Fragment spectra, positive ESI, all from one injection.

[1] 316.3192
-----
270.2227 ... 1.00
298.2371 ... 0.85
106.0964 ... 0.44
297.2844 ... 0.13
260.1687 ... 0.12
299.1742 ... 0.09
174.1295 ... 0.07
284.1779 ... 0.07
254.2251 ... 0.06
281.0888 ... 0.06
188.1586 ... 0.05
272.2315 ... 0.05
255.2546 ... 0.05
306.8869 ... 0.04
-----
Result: Best ion formula, uncertain: C19H42NO2+. Retention 31.9 min.

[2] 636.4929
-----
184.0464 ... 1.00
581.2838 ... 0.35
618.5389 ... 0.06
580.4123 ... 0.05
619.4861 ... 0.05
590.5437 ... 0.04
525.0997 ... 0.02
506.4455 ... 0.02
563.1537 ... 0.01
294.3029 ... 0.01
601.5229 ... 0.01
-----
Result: Best ion formula, uncertain: C34H71NO7P+. Retention 31.6 min.

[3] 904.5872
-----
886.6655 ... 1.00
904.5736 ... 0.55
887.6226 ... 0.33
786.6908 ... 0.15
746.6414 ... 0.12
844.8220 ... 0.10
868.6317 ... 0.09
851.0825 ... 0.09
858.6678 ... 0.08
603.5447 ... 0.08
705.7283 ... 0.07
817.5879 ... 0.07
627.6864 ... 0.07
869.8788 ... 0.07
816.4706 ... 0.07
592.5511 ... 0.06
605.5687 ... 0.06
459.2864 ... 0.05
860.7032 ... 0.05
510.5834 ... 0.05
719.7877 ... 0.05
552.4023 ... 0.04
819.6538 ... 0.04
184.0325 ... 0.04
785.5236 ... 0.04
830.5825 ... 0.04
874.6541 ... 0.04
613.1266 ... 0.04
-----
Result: Best ion formula, uncertain: C47H87NO13P+. Some main peaks are unassigned, so the spectrum may be mixed. Retention 32.0 min.

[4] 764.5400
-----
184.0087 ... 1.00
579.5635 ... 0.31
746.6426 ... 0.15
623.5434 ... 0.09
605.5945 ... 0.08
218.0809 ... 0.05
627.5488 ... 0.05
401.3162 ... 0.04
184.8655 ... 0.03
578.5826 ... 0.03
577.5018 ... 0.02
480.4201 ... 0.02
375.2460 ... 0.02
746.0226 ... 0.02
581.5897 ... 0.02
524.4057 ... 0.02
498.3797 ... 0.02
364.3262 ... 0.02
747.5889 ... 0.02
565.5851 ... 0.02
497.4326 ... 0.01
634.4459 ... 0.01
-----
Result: Best ion formula, uncertain: C40H79NO10P+. Retention 31.3 min.

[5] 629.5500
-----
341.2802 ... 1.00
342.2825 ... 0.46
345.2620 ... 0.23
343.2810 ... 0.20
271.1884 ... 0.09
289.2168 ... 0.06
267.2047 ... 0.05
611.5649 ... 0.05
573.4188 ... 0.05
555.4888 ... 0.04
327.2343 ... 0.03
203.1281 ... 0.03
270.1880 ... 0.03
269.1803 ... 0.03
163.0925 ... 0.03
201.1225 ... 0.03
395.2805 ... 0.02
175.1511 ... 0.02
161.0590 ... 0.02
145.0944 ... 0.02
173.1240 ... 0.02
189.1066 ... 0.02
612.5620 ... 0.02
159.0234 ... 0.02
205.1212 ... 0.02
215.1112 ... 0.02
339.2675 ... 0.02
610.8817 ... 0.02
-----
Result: Best ion formula, uncertain: C41H73O4+. A better scan would help confirm this. Some main peaks are unassigned, so the spectrum may be mixed. Retention 32.4 min.

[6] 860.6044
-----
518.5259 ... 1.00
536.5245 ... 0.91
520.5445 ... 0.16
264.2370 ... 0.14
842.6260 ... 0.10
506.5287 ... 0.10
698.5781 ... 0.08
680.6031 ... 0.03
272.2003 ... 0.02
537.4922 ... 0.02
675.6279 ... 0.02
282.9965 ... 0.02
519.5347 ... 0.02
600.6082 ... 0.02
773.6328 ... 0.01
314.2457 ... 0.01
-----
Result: Ion C46H86NO13+, likely [M+H]+ of C46H85NO13; structure open. A better scan would help confirm this. Retention 32.3 min.
Peaks:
- 506.5287 C34H68NO+
- 518.5259 C35H68NO+
- 520.5445 C35H70NO+

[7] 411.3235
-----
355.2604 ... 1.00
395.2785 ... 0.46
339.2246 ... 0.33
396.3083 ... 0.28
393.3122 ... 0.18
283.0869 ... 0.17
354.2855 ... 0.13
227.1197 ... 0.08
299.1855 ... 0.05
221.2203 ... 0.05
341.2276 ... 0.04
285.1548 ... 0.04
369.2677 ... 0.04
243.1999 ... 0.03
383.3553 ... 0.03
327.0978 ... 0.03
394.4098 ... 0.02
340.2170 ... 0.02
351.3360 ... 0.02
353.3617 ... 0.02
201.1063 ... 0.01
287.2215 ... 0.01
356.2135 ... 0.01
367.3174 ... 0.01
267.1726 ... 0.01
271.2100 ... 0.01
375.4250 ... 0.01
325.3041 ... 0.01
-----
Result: Ion C28H43O2+, likely [M+H]+ of C28H42O2; structure open. Some main peaks are unassigned, so the spectrum may be mixed. Retention 31.8 min.

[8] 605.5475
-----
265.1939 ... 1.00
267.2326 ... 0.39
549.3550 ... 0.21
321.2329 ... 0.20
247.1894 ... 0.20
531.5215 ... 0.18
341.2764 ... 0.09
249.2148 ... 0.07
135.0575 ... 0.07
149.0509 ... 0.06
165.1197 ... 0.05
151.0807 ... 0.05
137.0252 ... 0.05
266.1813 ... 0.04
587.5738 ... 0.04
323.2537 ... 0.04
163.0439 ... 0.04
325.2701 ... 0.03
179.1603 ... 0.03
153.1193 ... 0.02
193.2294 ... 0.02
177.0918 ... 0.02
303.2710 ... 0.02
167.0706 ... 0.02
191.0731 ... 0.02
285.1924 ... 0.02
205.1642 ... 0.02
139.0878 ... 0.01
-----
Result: Best ion formula, uncertain: C39H73O4+. A better scan would help confirm this. Retention 32.1 min.
Peaks:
- 247.1894 C13H27O4+
- 265.1939 C20H25+

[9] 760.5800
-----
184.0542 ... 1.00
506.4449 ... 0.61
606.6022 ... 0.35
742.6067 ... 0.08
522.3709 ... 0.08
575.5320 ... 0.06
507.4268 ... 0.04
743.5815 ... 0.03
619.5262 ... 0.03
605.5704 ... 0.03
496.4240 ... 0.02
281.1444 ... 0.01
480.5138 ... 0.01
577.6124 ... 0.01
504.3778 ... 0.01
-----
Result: Composition C42H83NO8P+; not identified further. A better scan would help confirm this. Retention 31.7 min.

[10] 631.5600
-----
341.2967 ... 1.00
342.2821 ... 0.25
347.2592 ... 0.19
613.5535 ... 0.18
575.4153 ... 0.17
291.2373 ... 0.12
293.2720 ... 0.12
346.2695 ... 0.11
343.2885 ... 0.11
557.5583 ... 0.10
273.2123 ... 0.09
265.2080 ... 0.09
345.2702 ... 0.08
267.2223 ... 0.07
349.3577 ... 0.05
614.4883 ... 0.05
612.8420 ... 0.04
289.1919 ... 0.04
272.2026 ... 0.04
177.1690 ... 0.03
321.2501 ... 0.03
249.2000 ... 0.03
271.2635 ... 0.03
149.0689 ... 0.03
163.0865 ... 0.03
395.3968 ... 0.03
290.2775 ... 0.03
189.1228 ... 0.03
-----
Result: Best ion formula, uncertain: C41H75O4+. A better scan would help confirm this. Some main peaks are unassigned, so the spectrum may be mixed. Retention 31.5 min.

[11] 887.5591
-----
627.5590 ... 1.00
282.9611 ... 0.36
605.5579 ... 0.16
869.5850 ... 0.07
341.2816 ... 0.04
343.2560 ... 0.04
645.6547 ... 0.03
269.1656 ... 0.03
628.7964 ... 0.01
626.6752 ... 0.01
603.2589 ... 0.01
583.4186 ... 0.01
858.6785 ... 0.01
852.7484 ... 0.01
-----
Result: Tentatively the lipid PI 38:4 (C47H83O13P, [M+H]+). A better scan would help confirm this. Retention 31.4 min.
Peaks:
- 341.2816 C24H37O+

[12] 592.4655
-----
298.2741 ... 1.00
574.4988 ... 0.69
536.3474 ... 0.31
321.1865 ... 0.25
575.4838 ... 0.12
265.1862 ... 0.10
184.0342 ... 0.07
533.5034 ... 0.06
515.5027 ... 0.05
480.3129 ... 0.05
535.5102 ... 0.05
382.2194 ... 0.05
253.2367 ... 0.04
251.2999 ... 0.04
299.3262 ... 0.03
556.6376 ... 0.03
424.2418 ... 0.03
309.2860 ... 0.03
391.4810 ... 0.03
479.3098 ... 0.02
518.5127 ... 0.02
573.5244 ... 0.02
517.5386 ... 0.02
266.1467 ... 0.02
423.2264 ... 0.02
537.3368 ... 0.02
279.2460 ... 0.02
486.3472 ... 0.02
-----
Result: Composition C32H67NO6P+; not identified further. A better scan would help confirm this. Retention 31.4 min.

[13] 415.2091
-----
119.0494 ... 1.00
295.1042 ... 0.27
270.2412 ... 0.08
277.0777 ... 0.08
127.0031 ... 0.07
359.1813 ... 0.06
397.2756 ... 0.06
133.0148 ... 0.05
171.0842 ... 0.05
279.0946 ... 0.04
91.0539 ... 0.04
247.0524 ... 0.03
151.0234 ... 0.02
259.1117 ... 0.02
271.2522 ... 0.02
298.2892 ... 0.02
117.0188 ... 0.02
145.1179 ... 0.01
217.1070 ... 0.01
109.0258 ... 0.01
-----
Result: Best ion formula, uncertain: C24H31O6+. A better scan would help confirm this. Retention 31.3 min.
Peaks:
- 119.0494 C8H7O+
Chance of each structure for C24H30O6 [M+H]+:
- CCc1ccc(C2OC3COC(c4ccc(CC)cc4)OC3C(C(O)CO)O2)cc1: 11%
- Dimethyldibenzylidene sorbitol, Cc1ccc(C2OC3COC(c4ccc(C)c(C)c4)OC3C(C(O)CO)O2)cc1C: 6%
- not listed: 83%

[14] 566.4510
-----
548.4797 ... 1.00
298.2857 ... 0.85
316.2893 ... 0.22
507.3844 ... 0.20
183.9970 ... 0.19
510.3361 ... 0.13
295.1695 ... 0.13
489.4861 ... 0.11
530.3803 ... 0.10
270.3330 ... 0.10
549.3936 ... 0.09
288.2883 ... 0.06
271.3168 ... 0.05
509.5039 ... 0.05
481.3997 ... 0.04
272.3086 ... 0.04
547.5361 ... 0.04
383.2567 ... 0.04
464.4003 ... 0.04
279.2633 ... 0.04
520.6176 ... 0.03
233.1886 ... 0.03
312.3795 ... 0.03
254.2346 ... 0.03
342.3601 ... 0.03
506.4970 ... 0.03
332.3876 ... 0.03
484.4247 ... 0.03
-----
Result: Composition C30H65NO6P+; not identified further. A better scan would help confirm this. Retention 31.4 min.

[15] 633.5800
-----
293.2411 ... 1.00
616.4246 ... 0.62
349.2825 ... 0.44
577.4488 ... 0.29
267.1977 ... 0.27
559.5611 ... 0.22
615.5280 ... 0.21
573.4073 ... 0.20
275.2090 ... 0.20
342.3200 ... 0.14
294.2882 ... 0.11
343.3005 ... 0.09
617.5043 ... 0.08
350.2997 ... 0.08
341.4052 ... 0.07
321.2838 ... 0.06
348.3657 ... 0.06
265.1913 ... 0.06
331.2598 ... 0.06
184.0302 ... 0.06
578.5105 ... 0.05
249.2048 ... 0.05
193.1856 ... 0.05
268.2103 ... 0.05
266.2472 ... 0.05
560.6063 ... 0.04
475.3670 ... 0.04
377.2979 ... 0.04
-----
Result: Best ion formula, uncertain: C41H77O4+. A better scan would help confirm this. Retention 31.7 min.

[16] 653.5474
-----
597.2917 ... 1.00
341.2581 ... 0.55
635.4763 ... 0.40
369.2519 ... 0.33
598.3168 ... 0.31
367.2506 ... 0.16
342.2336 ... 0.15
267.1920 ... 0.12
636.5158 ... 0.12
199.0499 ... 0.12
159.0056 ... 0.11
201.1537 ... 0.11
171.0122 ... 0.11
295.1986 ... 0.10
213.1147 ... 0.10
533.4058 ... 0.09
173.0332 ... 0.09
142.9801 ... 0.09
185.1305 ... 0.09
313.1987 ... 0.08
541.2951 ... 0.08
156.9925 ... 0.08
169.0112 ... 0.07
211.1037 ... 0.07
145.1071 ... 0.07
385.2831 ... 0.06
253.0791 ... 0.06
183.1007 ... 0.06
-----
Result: Composition C43H73O4+; not identified further. A better scan would help confirm this. Some main peaks are unassigned, so the spectrum may be mixed. Retention 31.7 min.

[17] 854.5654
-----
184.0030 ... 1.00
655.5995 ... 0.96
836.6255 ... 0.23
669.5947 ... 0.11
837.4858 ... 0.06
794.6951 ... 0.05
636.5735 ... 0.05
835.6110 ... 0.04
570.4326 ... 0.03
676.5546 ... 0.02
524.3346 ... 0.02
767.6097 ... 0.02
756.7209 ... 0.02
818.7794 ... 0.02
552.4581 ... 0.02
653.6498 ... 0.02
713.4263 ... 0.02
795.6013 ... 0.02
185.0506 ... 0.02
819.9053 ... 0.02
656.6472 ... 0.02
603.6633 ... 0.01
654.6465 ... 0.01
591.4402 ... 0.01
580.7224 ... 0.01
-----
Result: Best ion formula, uncertain: C50H81NO8P+. A better scan would help confirm this. Retention 31.8 min.

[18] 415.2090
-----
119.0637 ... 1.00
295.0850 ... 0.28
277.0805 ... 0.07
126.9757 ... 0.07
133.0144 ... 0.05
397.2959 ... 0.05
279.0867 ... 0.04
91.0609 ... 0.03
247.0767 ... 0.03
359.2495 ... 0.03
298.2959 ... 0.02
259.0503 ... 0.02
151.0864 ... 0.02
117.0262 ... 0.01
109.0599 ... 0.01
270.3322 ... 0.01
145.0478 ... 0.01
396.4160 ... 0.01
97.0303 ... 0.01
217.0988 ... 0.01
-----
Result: Best ion formula, uncertain: C24H31O6+. Another ion of the same compound would help confirm this. Some main peaks are unassigned, so the spectrum may be mixed. Retention 32.4 min.

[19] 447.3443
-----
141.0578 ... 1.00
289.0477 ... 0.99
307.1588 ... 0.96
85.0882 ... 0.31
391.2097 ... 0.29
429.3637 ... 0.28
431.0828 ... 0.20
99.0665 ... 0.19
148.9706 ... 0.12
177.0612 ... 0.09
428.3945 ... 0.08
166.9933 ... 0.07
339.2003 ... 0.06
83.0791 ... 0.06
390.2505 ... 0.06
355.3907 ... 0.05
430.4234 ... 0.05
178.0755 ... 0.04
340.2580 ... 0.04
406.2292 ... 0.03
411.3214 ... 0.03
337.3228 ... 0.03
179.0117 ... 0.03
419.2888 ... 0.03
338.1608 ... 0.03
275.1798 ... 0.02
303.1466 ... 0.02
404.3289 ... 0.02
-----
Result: Best ion formula, uncertain: C28H47O4+. A better scan would help confirm this. Some main peaks are unassigned, so the spectrum may be mixed. Retention 31.4 min.

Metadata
Organism: Homo sapiens
Instrument: LTQ Orbitrap Velos
Preparation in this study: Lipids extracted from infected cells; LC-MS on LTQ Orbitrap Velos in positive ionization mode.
Material: cells
Strain: 2B4
Time: 24 h post-infection
Method: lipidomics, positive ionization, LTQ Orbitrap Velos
Dose: MOI 5
Treatment: icSARS-CoV infection
Data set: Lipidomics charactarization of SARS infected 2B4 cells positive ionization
Tags: proteomics
